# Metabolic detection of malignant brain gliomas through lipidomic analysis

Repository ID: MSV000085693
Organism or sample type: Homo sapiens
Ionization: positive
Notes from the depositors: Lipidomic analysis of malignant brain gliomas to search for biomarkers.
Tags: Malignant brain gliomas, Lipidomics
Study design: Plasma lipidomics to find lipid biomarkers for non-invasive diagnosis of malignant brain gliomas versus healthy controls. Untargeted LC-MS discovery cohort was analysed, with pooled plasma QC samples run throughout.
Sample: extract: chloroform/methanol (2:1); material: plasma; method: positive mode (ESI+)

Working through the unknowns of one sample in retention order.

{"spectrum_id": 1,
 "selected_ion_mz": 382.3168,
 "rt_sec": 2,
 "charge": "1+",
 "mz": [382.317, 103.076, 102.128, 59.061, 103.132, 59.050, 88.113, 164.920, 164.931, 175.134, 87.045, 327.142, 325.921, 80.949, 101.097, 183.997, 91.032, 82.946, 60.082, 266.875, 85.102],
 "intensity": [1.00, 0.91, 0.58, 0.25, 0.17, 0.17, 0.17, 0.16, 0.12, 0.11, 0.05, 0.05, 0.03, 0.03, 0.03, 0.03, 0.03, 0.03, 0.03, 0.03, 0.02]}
Fragments with one fitting formula: 103.076 C5H11O2+, 102.128 C6H16N+, 88.113 C5H14N+, 87.045 C4H7O2+.

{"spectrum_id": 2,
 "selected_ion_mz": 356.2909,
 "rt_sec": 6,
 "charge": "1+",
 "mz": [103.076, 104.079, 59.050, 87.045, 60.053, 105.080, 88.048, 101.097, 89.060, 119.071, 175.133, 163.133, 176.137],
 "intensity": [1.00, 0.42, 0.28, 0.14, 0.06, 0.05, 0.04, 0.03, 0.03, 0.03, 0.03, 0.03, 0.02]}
Fragments with one fitting formula: 103.076 C5H11O2+, 87.045 C4H7O2+.

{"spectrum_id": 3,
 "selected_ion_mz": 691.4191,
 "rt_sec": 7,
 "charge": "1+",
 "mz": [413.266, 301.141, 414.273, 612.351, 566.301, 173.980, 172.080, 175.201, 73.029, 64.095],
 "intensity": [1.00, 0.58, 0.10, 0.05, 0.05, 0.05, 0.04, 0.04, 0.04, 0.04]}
Ion formula probably C40H60NaO8+. This scan alone may not settle the call.

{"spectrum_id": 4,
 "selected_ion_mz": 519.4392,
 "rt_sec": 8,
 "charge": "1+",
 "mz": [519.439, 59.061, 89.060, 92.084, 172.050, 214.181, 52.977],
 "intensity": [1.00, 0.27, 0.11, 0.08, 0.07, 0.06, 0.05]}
Composition C31H60NaO4+; not identified further. This ion alone may not settle the call.

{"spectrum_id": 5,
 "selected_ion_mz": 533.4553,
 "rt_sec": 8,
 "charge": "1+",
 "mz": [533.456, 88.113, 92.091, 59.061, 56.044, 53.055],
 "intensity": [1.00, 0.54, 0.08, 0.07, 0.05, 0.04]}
Composition C32H62NaO4+; not identified further. This ion alone may not settle the call.

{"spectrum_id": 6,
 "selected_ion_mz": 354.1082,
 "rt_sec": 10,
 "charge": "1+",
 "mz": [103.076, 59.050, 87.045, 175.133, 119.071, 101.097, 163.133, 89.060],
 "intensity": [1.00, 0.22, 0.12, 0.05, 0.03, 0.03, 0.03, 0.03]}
Fragments with one fitting formula: 103.076 C5H11O2+, 87.045 C4H7O2+.

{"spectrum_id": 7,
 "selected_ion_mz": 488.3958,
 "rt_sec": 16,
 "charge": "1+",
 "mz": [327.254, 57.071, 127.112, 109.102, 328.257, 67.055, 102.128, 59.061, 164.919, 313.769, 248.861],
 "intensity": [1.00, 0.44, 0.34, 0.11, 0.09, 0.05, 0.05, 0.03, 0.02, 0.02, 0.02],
 "assignment": ["C19H35O4+", "C4H9+", "C8H15O+", "C8H13+", "", "C5H7+", "", "", "", "", ""]}
Ion formula probably C27H54NO6+.

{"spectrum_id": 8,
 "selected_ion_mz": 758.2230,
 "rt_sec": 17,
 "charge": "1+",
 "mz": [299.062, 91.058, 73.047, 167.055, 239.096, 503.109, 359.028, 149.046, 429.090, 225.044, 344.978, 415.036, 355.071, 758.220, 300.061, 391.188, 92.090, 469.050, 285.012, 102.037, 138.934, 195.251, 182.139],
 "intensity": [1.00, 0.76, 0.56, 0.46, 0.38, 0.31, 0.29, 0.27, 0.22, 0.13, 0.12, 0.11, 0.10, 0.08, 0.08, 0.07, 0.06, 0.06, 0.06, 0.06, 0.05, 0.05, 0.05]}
Likely siloxane background ion. (p = 0.95)

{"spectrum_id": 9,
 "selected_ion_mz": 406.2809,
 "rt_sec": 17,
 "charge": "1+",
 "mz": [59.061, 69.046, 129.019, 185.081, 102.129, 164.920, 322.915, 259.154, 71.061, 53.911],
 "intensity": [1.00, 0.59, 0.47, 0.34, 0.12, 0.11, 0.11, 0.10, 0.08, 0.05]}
Ion formula probably C20H40NO7+. This spectrum alone may not be enough to confirm it. Much of the strong signal is not assigned to this ion.

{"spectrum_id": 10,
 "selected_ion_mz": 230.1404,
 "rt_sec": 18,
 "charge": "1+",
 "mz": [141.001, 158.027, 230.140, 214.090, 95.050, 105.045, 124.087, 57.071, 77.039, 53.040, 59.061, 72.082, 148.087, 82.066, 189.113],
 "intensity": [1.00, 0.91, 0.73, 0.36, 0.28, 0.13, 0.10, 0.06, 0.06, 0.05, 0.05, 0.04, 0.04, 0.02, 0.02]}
Ion formula probably C12H16N5+. This spectrum alone may not be enough to confirm it. Much of the strong signal is not assigned to this ion.

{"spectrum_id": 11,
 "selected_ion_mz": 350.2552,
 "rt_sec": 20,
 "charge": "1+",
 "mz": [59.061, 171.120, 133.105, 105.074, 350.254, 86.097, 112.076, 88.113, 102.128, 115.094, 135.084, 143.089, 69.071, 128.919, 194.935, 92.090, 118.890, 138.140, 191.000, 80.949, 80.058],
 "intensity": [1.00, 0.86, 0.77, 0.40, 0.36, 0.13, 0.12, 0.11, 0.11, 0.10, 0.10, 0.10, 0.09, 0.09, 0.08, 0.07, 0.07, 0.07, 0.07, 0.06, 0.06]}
Fragments with one fitting formula: 112.076 C6H10NO+, 102.128 C6H16N+, 88.113 C5H14N+, 86.097 C5H12N+, 69.071 C5H9+.

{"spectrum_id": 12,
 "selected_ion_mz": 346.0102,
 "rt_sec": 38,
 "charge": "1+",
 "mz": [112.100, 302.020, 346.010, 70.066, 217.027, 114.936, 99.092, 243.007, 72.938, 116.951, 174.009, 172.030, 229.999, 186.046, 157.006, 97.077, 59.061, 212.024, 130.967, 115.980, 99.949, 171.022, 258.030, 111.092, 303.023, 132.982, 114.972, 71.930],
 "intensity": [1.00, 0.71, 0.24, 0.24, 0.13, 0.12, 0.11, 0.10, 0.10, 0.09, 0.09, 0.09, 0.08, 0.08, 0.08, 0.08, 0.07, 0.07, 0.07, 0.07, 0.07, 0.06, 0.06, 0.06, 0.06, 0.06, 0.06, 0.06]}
Fragments with one fitting formula: 111.092 C6H11N2+, 99.092 C5H11N2+, 97.077 C5H9N2+, 70.066 C4H8N+. Possible markers: 70.066 (proline immonium).

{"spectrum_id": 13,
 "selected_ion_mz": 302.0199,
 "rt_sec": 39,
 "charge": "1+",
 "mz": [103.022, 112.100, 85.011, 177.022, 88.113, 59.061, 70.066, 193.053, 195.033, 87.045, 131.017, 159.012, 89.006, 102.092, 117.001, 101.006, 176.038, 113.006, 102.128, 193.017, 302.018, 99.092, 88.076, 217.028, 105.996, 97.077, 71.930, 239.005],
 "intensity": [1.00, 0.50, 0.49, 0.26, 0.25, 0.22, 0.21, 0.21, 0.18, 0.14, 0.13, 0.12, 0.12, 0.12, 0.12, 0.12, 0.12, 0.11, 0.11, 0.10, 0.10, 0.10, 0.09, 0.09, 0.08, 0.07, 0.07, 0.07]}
Fragments with one fitting formula: 99.092 C5H11N2+, 97.077 C5H9N2+, 88.113 C5H14N+, 88.076 C4H10NO+, 87.045 C4H7O2+, 70.066 C4H8N+. Possible markers: 70.066 (proline immonium).

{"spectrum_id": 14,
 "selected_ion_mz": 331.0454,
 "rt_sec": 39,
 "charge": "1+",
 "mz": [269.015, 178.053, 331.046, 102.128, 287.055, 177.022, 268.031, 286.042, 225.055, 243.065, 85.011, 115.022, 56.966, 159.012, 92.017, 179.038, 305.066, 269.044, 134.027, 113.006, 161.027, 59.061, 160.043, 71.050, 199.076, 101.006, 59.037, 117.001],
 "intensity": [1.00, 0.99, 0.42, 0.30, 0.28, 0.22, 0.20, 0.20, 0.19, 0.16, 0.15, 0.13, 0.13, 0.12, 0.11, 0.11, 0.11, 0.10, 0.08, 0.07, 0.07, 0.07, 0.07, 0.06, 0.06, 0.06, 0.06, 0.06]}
Fragments with one fitting formula: 102.128 C6H16N+, 71.050 C4H7O+, 59.061 C2H7N2+.

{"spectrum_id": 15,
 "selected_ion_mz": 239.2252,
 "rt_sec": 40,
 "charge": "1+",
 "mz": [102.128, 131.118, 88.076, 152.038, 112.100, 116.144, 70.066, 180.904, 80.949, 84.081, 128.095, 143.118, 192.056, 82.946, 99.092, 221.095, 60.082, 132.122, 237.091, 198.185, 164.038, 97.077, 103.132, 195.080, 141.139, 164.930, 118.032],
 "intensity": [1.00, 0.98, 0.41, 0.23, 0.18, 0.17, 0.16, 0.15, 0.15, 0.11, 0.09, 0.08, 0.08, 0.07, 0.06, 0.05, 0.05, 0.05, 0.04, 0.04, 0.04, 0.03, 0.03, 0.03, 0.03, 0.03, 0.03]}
Fragments with one fitting formula: 116.144 C7H18N+, 102.128 C6H16N+, 99.092 C5H11N2+, 84.081 C5H10N+, 70.066 C4H8N+, 60.082 C3H10N+. Possible markers: 70.066 (proline immonium).

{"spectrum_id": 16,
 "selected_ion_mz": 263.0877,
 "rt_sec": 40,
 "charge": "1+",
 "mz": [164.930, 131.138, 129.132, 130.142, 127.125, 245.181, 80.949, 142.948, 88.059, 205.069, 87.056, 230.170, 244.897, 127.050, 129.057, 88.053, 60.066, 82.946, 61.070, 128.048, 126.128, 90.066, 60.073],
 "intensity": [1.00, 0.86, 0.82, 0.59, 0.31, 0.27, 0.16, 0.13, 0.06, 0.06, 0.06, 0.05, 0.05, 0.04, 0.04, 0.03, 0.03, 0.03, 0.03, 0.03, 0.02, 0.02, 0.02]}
Composition C9H15N2O7+; not identified further. This scan alone may not settle the call. Much of the strong signal is not assigned to this ion.

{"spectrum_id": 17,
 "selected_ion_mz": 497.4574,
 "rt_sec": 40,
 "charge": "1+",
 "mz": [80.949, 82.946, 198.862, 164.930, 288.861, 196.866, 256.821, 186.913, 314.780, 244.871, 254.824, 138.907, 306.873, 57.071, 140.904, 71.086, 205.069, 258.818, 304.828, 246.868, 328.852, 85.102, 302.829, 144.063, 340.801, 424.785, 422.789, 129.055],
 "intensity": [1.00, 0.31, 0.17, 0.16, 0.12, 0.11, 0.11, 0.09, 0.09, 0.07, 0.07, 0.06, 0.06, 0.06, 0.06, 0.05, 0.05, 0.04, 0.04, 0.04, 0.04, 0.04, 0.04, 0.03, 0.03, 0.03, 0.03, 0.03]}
Composition C31H61O4+; not identified further. This scan alone may not settle the call. Much of the strong signal is not assigned to this ion.

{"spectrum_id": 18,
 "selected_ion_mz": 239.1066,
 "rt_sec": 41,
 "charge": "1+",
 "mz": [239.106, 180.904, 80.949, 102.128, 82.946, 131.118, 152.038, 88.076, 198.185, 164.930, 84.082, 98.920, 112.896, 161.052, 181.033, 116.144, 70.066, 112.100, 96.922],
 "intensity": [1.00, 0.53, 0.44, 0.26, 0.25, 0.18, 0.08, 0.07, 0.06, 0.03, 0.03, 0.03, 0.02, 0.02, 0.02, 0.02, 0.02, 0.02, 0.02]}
Composition C8H19N2O4S+; not identified further.

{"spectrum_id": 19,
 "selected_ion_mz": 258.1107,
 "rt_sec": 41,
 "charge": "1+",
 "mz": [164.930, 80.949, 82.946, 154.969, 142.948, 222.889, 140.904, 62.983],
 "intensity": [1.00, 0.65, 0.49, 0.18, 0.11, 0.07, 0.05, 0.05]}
Likely inorganic or metal-containing ion. (p = 0.80)
